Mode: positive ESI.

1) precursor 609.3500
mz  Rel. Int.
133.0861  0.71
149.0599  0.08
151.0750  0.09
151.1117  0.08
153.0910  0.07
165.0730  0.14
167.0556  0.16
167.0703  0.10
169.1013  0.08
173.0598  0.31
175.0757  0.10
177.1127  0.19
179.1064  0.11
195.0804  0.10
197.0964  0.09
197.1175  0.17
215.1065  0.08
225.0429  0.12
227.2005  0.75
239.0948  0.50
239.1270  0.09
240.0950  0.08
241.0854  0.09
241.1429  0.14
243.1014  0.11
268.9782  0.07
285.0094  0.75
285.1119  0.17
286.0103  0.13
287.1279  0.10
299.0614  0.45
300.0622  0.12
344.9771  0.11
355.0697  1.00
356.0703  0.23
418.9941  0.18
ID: No annotation. RT 15.8 min.

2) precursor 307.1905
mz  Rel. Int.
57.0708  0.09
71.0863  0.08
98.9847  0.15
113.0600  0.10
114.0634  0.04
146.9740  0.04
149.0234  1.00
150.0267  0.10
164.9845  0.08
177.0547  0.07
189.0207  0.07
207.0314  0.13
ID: Small ions: 113.0600 C6H9O2+, 71.0863 C5H11+. RT 15.8 min.

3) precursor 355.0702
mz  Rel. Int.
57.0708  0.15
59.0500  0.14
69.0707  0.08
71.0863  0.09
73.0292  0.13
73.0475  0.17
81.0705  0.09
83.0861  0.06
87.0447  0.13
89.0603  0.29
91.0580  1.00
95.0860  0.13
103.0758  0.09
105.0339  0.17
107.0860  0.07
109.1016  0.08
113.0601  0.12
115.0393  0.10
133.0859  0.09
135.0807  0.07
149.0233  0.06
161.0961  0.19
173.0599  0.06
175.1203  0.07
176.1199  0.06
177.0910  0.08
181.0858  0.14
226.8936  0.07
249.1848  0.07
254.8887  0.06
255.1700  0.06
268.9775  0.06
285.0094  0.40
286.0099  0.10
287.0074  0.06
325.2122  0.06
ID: Small ions: 135.0807 C9H11O+, 115.0393 C5H7O3+, 113.0601 C6H9O2+, 109.1016 C8H13+, 107.0860 C8H11+, 103.0758 C5H11O2+, 95.0860 C7H11+, 89.0603 C4H9O2+, 87.0447 C4H7O2+, 83.0861 C6H11+, 81.0705 C6H9+, 73.0292 C3H5O2+, 71.0863 C5H11+, 69.0707 C5H9+, 59.0500 C3H7O+. RT 15.8 min.

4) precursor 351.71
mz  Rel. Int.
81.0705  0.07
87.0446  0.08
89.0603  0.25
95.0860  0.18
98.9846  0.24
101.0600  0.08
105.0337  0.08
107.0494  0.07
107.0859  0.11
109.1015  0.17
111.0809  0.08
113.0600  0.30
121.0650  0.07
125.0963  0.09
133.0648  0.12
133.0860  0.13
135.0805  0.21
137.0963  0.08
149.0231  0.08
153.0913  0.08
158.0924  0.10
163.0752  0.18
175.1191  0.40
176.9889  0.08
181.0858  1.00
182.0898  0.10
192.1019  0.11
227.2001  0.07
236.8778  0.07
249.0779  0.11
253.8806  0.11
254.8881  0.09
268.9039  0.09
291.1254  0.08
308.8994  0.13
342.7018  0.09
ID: Small ions: 137.0963 C9H13O+, 125.0963 C8H13O+, 121.0650 C8H9O+, 113.0600 C6H9O2+, 111.0809 C7H11O+, 109.1015 C8H13+, 107.0859 C8H11+, 107.0494 C7H7O+, 101.0600 C5H9O2+, 95.0860 C7H11+, 89.0603 C4H9O2+, 87.0446 C4H7O2+, 81.0705 C6H9+. RT 15.8 min.

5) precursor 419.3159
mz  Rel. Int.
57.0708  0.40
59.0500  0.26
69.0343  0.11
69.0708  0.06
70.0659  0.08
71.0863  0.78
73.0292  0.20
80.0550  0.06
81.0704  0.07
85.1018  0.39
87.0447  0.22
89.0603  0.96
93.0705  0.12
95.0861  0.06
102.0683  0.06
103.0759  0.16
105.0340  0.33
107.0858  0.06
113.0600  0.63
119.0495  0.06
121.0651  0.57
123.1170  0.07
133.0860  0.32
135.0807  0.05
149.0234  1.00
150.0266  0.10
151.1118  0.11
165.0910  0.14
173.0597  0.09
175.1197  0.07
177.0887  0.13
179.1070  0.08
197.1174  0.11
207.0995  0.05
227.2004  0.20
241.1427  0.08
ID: Small ions: 135.0807 C9H11O+, 123.1170 C9H15+, 121.0651 C8H9O+, 113.0600 C6H9O2+, 107.0858 C8H11+, 103.0759 C5H11O2+, 95.0861 C7H11+, 93.0705 C7H9+, 89.0603 C4H9O2+, 87.0447 C4H7O2+, 85.1018 C6H13+, 81.0704 C6H9+, 73.0292 C3H5O2+, 71.0863 C5H11+, 70.0659 C4H8N+, 69.0708 C5H9+, 69.0343 C4H5O+, 59.0500 C3H7O+. RT 15.8 min.

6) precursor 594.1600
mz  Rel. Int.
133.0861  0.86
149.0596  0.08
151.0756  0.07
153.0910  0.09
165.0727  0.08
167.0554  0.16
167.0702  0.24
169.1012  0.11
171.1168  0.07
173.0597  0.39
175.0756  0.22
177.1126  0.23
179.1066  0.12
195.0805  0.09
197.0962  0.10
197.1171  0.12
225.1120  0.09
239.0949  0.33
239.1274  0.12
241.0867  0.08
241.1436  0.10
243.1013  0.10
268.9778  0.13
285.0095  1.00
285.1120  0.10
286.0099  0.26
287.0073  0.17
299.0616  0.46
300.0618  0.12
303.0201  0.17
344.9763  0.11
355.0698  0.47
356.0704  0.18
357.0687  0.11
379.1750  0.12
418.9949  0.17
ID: Not annotated. RT 15.8 min.

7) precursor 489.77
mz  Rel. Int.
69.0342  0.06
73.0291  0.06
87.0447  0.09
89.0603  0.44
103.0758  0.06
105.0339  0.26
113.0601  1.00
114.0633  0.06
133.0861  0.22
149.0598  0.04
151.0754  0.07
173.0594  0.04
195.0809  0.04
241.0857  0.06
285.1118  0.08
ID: Small ions: 113.0601 C6H9O2+, 103.0758 C5H11O2+, 89.0603 C4H9O2+, 87.0447 C4H7O2+, 73.0291 C3H5O2+, 69.0342 C4H5O+. RT 15.8 min.

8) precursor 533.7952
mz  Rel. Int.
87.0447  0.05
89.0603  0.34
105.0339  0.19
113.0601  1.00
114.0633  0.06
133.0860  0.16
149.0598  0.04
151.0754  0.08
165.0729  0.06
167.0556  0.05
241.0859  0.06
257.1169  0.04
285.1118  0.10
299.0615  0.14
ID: Small ions: 113.0601 C6H9O2+, 89.0603 C4H9O2+, 87.0447 C4H7O2+. RT 15.9 min.

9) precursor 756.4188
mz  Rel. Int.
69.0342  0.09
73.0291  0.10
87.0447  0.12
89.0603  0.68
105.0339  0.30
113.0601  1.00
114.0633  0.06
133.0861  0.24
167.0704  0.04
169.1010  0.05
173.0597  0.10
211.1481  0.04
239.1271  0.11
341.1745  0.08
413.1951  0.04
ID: Small ions: 113.0601 C6H9O2+, 89.0603 C4H9O2+, 87.0447 C4H7O2+, 73.0291 C3H5O2+, 69.0342 C4H5O+. RT 15.9 min.

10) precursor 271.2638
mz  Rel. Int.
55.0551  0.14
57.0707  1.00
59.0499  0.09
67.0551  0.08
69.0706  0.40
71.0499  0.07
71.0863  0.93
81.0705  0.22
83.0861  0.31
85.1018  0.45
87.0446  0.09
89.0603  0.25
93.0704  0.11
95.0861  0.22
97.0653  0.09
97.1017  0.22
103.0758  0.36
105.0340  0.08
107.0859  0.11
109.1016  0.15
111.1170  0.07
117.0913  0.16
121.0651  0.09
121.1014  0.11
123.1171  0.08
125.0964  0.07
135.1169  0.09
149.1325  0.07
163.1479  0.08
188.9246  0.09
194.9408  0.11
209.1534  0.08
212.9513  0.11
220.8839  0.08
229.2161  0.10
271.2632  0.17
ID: Small ions: 117.0913 C6H13O2+, 111.1170 C8H15+, 103.0758 C5H11O2+, 97.1017 C7H13+, 89.0603 C4H9O2+, 87.0446 C4H7O2+, 85.1018 C6H13+, 83.0861 C6H11+, 71.0863 C5H11+, 71.0499 C4H7O+, 69.0706 C5H9+, 67.0551 C5H7+, 59.0499 C3H7O+. RT 15.9 min.

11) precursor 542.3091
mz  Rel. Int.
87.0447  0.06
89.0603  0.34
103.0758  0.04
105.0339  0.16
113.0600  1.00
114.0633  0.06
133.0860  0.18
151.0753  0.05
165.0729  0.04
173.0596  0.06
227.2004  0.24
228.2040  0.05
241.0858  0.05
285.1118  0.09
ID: Small ions: 113.0600 C6H9O2+, 89.0603 C4H9O2+, 87.0447 C4H7O2+. RT 15.9 min.

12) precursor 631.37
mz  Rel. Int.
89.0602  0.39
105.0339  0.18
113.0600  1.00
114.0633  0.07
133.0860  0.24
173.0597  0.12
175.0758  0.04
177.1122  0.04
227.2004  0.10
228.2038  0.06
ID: Small ions: 113.0600 C6H9O2+, 89.0602 C4H9O2+. RT 15.9 min.

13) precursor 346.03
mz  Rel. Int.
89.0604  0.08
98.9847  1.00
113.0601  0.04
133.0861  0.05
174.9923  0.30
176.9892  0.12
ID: Small ions: 89.0604 C4H9O2+. RT 15.9 min.

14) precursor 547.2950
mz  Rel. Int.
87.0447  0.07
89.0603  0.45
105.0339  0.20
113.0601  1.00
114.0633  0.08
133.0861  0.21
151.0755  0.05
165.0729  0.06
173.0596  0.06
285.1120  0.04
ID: Small ions: 113.0601 C6H9O2+, 89.0603 C4H9O2+, 87.0447 C4H7O2+. RT 15.9 min.

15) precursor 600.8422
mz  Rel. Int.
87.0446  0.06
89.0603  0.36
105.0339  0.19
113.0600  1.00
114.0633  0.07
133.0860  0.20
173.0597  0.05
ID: Small ions: 113.0600 C6H9O2+, 89.0603 C4H9O2+, 87.0446 C4H7O2+. RT 15.9 min.

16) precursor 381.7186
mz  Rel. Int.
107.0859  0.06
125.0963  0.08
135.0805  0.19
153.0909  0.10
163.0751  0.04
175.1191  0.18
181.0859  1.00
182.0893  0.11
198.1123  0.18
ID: Small ions: 125.0963 C8H13O+, 107.0859 C8H11+. RT 15.9 min.

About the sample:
Sample origin: Theonella swinhoei
Instrument: Q Exactive
Strain: yellow chemotype
Material: whole sponge
Study: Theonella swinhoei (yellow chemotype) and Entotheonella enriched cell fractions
